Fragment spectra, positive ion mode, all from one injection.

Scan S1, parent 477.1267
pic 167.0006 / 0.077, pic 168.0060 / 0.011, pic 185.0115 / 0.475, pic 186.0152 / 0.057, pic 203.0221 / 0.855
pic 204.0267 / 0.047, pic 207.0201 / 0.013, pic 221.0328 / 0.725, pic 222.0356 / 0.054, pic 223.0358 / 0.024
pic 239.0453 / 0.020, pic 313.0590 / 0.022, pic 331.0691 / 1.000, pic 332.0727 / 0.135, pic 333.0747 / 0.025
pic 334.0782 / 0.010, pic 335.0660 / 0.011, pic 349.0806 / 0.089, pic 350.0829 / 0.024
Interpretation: Reads as metal adduct ion. Confidence 0.73. tR 0.7 min.

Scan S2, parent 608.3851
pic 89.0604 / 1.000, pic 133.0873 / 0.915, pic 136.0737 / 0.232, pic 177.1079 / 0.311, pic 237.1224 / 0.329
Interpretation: Likely HO-PEG13-OH, OCCOCCOCCOCCOCCOCCOCCOCCOCCOCCOCCOCCOCCO (C26H54O14, [M+NH4]+). tR 3.3 min.

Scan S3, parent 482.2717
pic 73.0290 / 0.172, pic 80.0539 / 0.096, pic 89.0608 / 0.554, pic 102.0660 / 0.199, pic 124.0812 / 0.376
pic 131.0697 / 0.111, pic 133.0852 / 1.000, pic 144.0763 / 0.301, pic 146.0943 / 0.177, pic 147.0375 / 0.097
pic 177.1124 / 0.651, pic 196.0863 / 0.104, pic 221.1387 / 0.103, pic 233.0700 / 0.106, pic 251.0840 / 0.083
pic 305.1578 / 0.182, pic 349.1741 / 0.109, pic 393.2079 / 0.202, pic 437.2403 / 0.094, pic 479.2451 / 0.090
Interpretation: Low-mass fragments fit 102.0660 C3H8N3O+. tR 4.1 min.

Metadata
Species: Homo sapiens
Acquired on: impact
Material: intestinal biopsy
Clinical group: inflammatory bowel disease
